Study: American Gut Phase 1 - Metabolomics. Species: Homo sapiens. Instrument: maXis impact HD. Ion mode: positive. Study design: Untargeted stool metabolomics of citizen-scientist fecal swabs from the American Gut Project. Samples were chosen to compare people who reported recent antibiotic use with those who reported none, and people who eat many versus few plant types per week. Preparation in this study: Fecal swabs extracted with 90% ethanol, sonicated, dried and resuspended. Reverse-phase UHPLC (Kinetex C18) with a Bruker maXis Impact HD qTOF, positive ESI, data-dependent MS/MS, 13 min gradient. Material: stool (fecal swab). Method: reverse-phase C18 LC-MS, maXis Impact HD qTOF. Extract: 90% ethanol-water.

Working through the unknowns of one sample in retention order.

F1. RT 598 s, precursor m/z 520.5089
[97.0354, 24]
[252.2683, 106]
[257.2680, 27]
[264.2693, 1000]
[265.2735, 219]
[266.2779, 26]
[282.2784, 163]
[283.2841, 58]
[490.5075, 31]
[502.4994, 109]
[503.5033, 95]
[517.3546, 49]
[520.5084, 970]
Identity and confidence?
Composition C34H66NO2+; not identified further. A better scan would help confirm this.

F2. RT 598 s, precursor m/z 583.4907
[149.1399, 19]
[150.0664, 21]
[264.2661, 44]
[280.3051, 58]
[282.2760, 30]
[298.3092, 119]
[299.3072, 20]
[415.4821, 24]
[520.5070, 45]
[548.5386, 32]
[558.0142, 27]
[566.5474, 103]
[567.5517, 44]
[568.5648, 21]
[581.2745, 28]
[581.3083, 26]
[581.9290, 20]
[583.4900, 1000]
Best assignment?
No formula scored well. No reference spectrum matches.

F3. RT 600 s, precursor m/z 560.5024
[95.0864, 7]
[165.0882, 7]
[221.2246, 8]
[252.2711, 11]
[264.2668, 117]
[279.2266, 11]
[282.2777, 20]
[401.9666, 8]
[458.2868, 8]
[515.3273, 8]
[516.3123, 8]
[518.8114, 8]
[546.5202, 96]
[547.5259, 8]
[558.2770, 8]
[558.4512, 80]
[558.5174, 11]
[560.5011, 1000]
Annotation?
Likely the lipid Cer 36:4;O2 (C36H65NO3, [M+H]+).

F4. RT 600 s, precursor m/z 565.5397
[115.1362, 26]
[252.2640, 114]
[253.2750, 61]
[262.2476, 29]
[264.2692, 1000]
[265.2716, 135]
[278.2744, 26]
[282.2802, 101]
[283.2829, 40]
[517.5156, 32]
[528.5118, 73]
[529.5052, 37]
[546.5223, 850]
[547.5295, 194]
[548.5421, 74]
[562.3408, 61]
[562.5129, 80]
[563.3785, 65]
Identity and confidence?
Tentative composition C36H70NO3+. The selected precursor is its M+1 isotope peak.

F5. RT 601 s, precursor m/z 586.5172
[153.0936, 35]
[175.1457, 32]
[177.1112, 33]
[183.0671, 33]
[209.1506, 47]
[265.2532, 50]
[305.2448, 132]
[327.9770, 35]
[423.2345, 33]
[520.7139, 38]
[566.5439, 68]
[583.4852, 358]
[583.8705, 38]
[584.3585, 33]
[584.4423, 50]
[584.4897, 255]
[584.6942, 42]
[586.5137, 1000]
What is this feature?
Composition C36H69NNaO3+; not identified further. This ion alone may not settle the call.

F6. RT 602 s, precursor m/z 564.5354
[121.1018, 26]
[252.2682, 61] [C17H34N+]
[253.2740, 22]
[262.2533, 95]
[264.2684, 944] [C18H34N+]
[265.2720, 109]
[266.2744, 26]
[282.2805, 192]
[283.2797, 62]
[528.5184, 98]
[529.5157, 50]
[546.5240, 1000] [C36H68NO2+ loss of H2O]
[547.5267, 485]
[548.5291, 86]
[561.3227, 85]
[561.4998, 29]
[562.3284, 40]
[562.5140, 25]
Annotation?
Ion C36H70NO3+, likely [M+H]+ of C36H69NO3; structure open. A better scan would help confirm this. (p = 0.92)

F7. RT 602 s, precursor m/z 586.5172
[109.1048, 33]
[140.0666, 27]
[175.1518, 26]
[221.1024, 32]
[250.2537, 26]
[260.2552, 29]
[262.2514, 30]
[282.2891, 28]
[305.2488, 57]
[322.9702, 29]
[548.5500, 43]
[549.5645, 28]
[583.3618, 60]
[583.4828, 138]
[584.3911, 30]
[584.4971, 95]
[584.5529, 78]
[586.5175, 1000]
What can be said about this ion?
Composition C36H69NNaO3+; not identified further. This ion alone may not settle the call.

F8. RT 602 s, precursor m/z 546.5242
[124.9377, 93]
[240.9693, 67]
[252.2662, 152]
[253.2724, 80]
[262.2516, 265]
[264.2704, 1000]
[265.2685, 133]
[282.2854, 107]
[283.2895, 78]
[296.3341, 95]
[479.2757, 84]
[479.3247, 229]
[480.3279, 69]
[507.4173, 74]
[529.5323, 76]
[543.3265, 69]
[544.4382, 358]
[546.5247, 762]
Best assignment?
Tentative composition C36H68NO2+.

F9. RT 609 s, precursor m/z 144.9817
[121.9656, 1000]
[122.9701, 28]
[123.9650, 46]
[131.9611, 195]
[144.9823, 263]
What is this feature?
Likely inorganic or metal-containing ion. (p = 0.80)

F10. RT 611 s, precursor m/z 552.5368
[84.0183, 89]
[184.9587, 89]
[216.9242, 122]
[250.2525, 132] [C17H32N+]
[255.9338, 80]
[264.2682, 353] [C18H34N+]
[266.2840, 153] [C18H36N+]
[278.2870, 1000]
[279.2968, 169]
[296.2937, 146] [C19H38NO+]
[327.2126, 113]
[516.5068, 85]
[534.5215, 786] [C35H68NO2+ loss of H2O]
[535.5300, 468]
[541.3194, 80]
[549.3257, 85]
[550.4736, 87]
[550.6306, 534]
What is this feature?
Composition C35H70NO3+; not identified further. A better scan would help confirm this. (p = 0.93)

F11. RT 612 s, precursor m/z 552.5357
[95.0824, 46]
[200.1233, 42]
[264.2665, 261]
[265.2737, 41]
[278.2840, 518] [C19H36N+]
[279.2869, 166]
[296.2929, 91] [C19H38NO+]
[371.1126, 49]
[508.3048, 41]
[516.5239, 152]
[519.5265, 41]
[534.5233, 1000] [C35H68NO2+ loss of H2O]
[535.4680, 51]
[535.5306, 392]
[536.5307, 109]
[549.3738, 51]
[550.6195, 138]
[550.8673, 42]
Which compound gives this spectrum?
Likely the lipid Cer 35:1;O2 (C35H69NO3, [M+H]+). (p = 0.75)

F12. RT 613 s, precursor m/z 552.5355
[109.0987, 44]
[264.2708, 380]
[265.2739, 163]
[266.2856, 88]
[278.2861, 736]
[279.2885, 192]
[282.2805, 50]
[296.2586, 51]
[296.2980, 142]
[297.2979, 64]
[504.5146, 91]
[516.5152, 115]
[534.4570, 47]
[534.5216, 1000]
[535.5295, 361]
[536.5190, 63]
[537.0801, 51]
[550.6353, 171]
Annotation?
Composition C35H70NO3+; not identified further. A better scan would help confirm this.

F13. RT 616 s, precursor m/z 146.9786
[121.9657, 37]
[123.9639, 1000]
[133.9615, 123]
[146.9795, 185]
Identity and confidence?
Likely inorganic or metal-containing ion. (p = 0.80)

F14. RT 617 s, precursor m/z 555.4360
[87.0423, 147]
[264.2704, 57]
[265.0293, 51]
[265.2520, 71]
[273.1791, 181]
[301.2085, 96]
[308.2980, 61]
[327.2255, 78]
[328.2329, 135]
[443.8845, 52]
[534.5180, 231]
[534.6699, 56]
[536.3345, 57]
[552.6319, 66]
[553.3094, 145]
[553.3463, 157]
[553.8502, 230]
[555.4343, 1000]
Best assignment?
No formula scored well. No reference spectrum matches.

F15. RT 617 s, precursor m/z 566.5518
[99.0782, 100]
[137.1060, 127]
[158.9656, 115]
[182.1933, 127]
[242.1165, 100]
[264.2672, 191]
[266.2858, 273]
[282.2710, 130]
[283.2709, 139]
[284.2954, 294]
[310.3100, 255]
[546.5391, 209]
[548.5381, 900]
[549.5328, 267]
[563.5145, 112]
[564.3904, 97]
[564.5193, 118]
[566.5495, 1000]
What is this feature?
A weak lead: Cer 36:1;O2, C36H71NO3, [M+H]+.

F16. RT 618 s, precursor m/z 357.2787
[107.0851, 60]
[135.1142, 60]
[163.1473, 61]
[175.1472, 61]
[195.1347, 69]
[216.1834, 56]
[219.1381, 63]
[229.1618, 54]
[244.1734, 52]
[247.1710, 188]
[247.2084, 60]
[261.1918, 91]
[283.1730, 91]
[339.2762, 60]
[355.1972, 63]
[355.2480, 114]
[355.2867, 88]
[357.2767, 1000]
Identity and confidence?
Tentative composition C24H37O2+.

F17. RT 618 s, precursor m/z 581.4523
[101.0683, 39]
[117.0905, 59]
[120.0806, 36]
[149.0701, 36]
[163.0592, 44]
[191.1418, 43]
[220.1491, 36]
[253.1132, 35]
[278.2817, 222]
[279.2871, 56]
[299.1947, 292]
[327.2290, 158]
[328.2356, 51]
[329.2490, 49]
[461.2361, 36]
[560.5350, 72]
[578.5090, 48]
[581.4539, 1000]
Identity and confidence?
Fragments with one fitting formula: 120.0806 C8H10N+, 117.0905 C6H13O2+. No formula scored well. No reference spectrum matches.

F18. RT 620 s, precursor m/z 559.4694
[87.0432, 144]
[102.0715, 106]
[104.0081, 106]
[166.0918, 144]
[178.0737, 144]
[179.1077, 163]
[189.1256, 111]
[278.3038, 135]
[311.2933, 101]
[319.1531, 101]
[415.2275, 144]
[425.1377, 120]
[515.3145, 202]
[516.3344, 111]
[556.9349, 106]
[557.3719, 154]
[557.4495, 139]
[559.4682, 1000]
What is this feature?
Tentative composition C34H64NaO4+. This ion alone may not settle the call.

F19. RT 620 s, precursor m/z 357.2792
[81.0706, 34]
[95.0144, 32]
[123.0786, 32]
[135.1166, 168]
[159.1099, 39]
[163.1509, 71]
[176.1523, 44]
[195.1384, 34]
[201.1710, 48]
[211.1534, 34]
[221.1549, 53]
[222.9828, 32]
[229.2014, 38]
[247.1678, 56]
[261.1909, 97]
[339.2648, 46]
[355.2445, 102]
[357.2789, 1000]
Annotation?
Tentative composition C24H37O2+.

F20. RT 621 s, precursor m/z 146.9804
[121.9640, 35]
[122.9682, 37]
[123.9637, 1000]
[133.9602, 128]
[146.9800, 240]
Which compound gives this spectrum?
Likely inorganic or metal-containing ion. (p = 0.80)

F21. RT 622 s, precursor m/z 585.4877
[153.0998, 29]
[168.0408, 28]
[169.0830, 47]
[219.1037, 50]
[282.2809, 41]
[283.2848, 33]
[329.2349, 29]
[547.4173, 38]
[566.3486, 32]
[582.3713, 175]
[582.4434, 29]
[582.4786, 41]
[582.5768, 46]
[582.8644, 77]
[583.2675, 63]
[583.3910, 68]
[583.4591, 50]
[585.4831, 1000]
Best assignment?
Tentative composition C38H65O4+. A better scan would help confirm this.

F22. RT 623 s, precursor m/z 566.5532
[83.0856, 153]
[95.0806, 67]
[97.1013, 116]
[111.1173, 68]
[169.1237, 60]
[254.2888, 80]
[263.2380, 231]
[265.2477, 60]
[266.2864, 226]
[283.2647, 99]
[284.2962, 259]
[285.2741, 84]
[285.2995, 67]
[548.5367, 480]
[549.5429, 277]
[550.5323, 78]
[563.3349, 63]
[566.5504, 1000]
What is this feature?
Fragments with one fitting formula: 97.1013 C7H13+, 83.0856 C6H11+. No formula scored well. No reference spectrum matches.

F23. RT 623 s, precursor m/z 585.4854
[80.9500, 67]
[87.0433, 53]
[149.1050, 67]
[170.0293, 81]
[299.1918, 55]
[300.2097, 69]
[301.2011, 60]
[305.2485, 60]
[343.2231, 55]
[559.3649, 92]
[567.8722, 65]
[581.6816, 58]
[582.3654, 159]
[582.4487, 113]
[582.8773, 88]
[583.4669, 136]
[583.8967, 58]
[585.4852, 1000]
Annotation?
Tentative composition C38H65O4+. A better scan would help confirm this.

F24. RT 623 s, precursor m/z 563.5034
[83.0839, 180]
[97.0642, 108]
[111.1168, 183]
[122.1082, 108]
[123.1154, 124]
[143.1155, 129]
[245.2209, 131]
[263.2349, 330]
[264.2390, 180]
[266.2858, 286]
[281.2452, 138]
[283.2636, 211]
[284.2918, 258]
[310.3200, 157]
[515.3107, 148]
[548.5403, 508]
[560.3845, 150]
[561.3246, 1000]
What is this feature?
Tentative composition C36H67O4+. Much of the strong signal is not assigned to this ion.

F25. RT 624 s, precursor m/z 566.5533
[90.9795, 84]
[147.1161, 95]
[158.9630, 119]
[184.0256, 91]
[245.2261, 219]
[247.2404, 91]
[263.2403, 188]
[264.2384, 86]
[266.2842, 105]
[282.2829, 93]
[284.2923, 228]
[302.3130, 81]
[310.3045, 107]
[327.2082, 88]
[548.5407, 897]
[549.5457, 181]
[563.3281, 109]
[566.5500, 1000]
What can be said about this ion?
Precursor loses H2O to 548.5407. Fragments with one fitting formula: 147.1161 C11H15+. No formula scored well. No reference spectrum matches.
